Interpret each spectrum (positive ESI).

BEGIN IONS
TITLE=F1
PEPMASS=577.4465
81.0698 13 C6H9+
95.0867 22
99.0815 21 C6H11O+
123.1131 9
127.1125 16 C8H15O+
155.1449 37
193.1704 10
211.2047 19 C14H27O+
299.2225 57 C17H31O4+
321.2061 30
327.2550 113 C19H35O4+
328.2562 24
349.1827 11
349.2332 47 C19H34NaO4+
350.2432 9
355.2832 23
377.2659 15 C21H38NaO4+
383.3168 74 C23H43O4+
384.3209 16
405.2988 33 C23H42NaO4+
411.3495 55 C25H47O4+
412.3491 11
433.3299 17 C25H46NaO4+
439.3810 142 C27H51O4+
440.3773 36
441.3901 10
461.3639 78
462.3673 37
574.4891 28
575.4084 10
575.4938 11
577.4463 999 precursor
END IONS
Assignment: Best ion formula, uncertain: C33H62NaO6+. Eluted at 706 s.

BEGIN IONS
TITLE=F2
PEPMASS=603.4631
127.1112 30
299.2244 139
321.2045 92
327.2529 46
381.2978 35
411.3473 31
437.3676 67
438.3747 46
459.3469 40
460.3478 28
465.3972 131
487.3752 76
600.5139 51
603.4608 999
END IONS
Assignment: Ion formula C35H64NaO6+; adduct and structure open. Eluted at 708 s.

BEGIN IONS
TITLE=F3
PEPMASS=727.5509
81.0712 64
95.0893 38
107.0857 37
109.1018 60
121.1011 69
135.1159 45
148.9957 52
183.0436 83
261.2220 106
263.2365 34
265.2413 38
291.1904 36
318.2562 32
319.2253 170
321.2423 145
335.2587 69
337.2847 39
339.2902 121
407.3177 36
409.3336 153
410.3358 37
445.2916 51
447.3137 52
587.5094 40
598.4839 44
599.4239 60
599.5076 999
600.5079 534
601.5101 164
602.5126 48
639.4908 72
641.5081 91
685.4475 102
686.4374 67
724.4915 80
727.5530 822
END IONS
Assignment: By mass alone: 121.1011 C9H13+, 109.1018 C8H13+. No formula scored well. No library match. Eluted at 716 s.

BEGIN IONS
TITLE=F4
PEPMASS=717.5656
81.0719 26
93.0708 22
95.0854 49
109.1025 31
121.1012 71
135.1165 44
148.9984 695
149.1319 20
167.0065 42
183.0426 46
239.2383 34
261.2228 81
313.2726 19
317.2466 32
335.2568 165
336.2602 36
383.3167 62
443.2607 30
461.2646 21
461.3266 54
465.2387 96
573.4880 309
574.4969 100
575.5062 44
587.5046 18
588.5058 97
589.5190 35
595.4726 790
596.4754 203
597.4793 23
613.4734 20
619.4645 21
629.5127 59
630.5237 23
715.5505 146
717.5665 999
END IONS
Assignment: By mass alone: 135.1165 C10H15+, 121.1012 C9H13+, 95.0854 C7H11+. No formula scored well. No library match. Eluted at 737 s.

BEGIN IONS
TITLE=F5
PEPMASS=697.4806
93.0711 47
95.0842 45
109.1022 117 C8H13+
121.1045 51
123.1184 89
135.1195 81
137.1326 62 C10H17+
148.9973 707 C2H7NaO4P+
167.0085 100 C2H9NaO5P+
183.0425 65
239.2389 78
261.2249 65
313.2745 102 C19H37O3+
317.2519 49
321.2439 104 C20H33O3+
335.2552 46 C19H36NaO3+
383.3173 317 C23H43O4+
384.3214 45
409.3354 72
411.3488 147 C25H47O4+
425.3301 130
441.2410 172
443.2544 87
549.4895 354 C35H65O4+
550.4927 157
571.4724 489 C35H64NaO4+
572.4777 107
573.4874 999 C35H66NaO4+
574.4954 315
575.5038 154 C35H68NaO4+
576.5009 51
577.5204 44 C35H70NaO4+
593.5107 134
594.5262 49
597.4935 54
697.4803 593 precursor
END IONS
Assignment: Ion C37H71NaO8P+, likely [M+Na]+ of C37H71O8P; structure open. Class: Glycerophospholipids. Eluted at 739 s.
Chance of each structure for C37H71O8P [M+Na]+: CCCCCCC=CCCCCCCCC(=O)OC(COC(=O)CCCCCCCCCCCCCCC)COP(=O)(O)OCC 0.30; CCCCCCCCC=CCCCCCCCC(=O)OC(COC(=O)CCCCCCCCCCCCC)COP(=O)(O)OCC 0.05; CCCCC=CCCCCCCCC(=O)OC(COC(=O)CCCCCCCCCCCCCCCCC)COP(=O)(O)OCC 0.03; none of these 0.62

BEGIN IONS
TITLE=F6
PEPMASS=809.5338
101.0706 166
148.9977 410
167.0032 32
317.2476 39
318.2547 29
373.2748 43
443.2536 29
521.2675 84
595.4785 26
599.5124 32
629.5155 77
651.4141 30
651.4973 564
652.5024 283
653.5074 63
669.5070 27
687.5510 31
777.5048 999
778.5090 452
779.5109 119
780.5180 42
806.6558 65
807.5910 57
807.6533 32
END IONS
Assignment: Precursor loses CH4O to 777.5048. By mass alone: 101.0706 C4H9N2O+. No formula scored well. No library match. Eluted at 741 s.

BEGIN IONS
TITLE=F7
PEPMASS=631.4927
327.2523 93
328.2547 49
437.3647 79 C27H49O4+
493.4264 129 C31H57O4+
494.4261 38
515.4070 48 C31H56NaO4+
631.4924 999 precursor
END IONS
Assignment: Best ion formula, uncertain: C37H68NaO6+. Eluted at 749 s.

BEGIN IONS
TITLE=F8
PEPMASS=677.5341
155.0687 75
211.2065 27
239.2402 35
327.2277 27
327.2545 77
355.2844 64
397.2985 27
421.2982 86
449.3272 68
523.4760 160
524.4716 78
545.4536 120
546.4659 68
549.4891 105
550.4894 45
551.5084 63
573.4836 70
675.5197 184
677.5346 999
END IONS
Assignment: Best ion formula, uncertain: C39H74NaO7+. Eluted at 765 s.

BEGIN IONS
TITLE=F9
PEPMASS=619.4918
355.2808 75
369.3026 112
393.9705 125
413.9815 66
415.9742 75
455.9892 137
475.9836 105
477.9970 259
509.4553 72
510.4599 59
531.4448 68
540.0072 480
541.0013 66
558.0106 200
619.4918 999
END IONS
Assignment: Ion formula C36H68NaO6+; adduct and structure open. Eluted at 777 s.

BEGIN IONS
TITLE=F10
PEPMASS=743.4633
95.0844 36
109.1018 64 C8H13+
123.1156 48
135.1176 52 C10H15+
148.9976 928 C2H7NaO4P+
167.0061 45
170.9799 62
183.0442 38
263.2346 57 C16H32NaO+
265.2534 36
301.2114 77
306.2801 54
325.2073 44
335.2556 40 C19H36NaO3+
337.2742 76 C21H37O3+
443.2540 39
465.2376 183
466.2397 45
467.2522 103 C23H41NaO6P+
489.2348 87 C25H39NaO6P+
575.5021 71
576.5040 47
595.4750 162 C39H63O4+
596.4798 75
597.4861 39
599.5032 999
600.5062 493
601.5150 279 C39H69O4+
602.5201 87
617.4554 391
618.4603 199
619.4669 58 C39H64NaO4+
621.4868 262 C39H66NaO4+
622.4830 50
623.4991 59 C39H68NaO4+
743.4620 852 precursor
END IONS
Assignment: Ion C41H69NaO8P+, likely [M+Na]+ of C41H69O8P; structure open. Class: Glycerophospholipids. Eluted at 786 s.
Chance of each structure for C41H69O8P [M+Na]+: CCC=CCC=CCC=CCCCCCCCC(=O)OCC(COP(=O)(O)OCC)OC(=O)CCCCCCCC=CCC=CCC=CCC 0.52; CCC=CCC=CCC=CCCCCCCCCCC(=O)OC(COC(=O)CCCCCC=CCC=CCC=CCC)COP(=O)(O)OCC 0.11; none of these 0.37

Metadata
Source given for the study: food metagenome
Acquired on: maXis
Preparation in this study: Standard ethanol extraction; C18 reversed-phase UHPLC; Bruker maXis Impact Q-TOF, positive polarity LC-MS/MS.
Run details: method: C18 RP-UHPLC, positive mode, maXis Impact; extract: ethanol; treatment: cooked
Data set: GFOP - Food - Plate12 fruit vegetable
MassIVE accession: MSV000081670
